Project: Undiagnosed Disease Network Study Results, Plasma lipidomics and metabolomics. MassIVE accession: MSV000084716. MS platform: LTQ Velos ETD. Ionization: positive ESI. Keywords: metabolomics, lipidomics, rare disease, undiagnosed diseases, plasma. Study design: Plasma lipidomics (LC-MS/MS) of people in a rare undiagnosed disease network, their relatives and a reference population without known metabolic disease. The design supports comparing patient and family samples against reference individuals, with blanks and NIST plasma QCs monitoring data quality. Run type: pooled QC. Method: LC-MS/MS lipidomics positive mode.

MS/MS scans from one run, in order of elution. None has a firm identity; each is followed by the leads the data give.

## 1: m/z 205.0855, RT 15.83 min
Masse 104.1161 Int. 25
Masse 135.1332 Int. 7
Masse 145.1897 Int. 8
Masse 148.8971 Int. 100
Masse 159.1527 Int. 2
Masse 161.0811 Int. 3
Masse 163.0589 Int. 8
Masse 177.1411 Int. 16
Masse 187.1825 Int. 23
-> Ion formula probably C12H13O3+. This scan alone may not settle the call. Much of the strong signal is not assigned to this ion.

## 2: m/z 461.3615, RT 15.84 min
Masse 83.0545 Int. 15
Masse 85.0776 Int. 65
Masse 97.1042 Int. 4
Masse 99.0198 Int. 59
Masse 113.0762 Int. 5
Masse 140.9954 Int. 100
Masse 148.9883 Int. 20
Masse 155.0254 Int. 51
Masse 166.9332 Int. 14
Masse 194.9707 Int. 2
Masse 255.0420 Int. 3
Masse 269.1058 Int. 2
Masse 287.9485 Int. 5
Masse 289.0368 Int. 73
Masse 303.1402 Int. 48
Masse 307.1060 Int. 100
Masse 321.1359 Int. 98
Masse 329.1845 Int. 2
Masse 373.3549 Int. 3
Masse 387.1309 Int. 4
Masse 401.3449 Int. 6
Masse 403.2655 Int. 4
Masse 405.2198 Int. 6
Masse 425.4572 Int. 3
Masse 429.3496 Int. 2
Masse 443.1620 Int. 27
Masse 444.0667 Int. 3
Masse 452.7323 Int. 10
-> The ion is C29H49O4+. This scan alone may not settle the call. Much of the strong signal is not assigned to this ion.

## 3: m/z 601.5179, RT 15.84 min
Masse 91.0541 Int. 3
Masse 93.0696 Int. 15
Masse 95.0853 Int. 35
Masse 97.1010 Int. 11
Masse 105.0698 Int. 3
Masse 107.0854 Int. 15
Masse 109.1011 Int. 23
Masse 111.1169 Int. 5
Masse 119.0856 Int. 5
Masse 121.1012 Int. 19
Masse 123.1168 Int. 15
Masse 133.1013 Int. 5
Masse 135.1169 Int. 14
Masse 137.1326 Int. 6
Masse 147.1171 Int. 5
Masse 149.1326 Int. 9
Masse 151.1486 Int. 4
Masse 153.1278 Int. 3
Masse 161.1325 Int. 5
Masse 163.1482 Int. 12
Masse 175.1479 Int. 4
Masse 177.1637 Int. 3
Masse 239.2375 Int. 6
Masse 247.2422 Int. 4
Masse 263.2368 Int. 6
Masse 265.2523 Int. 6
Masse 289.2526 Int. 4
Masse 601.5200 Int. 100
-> Fragments: 123.1168 C9H15+, 121.1012 C9H13+, 109.1011 C8H13+, 107.0854 C8H11+, 95.0853 C7H11+, 93.0696 C7H9+. Likely formula C39H70O5 ([M+H-H2O]+, ion C39H69O4+).

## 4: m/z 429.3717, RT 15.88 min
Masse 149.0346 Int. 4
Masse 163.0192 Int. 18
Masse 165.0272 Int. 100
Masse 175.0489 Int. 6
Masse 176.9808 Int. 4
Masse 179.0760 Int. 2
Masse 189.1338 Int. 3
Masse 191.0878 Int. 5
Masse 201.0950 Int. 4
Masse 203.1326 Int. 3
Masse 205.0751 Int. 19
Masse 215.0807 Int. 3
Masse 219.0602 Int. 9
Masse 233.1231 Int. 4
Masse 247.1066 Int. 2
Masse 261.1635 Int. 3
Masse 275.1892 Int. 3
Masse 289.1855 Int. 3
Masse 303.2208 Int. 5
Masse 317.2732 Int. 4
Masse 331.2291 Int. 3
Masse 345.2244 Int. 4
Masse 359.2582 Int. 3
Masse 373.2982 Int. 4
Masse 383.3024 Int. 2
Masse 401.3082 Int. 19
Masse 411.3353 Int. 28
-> The ion is C29H49O2+. This scan alone may not settle the call. Much of the strong signal is not assigned to this ion.

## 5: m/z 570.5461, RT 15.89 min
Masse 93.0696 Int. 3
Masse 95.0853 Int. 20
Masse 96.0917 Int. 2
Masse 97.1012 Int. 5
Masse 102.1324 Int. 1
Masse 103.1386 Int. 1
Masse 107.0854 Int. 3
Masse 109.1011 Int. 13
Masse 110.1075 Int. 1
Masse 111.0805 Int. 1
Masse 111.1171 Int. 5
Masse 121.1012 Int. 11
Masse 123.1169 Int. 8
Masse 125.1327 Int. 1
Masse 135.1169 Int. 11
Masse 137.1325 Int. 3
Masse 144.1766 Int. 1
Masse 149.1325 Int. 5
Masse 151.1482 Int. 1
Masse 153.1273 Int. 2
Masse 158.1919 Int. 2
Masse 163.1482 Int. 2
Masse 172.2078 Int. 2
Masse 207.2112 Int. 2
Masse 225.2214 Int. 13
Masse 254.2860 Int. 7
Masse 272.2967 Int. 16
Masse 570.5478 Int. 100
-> Small ions: 135.1169 C10H15+, 123.1169 C9H15+, 121.1012 C9H13+, 109.1011 C8H13+, 95.0853 C7H11+. Formula: undetermined. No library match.

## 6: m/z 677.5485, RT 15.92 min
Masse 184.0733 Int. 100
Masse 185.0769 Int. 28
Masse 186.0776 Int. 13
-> Ion formula probably C37H76N2O6P+. What was isolated is the M+2 isotope of that ion.

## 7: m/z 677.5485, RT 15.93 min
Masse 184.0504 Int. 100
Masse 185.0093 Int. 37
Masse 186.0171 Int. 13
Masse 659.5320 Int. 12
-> Ion formula probably C37H76N2O6P+. What was isolated is the M+2 isotope of that ion.

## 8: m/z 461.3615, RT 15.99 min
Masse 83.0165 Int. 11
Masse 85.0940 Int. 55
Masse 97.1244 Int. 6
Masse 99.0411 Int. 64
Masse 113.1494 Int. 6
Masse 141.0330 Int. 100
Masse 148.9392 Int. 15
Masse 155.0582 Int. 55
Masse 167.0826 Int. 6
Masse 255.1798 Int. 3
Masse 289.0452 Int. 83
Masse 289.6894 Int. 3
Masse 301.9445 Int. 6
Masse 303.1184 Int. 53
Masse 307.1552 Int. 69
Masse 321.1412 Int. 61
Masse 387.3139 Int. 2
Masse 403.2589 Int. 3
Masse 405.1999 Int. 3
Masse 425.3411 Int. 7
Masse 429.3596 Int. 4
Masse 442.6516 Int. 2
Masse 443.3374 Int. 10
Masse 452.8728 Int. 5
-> Ion formula probably C29H49O4+. Much of the strong signal is not assigned to this ion.
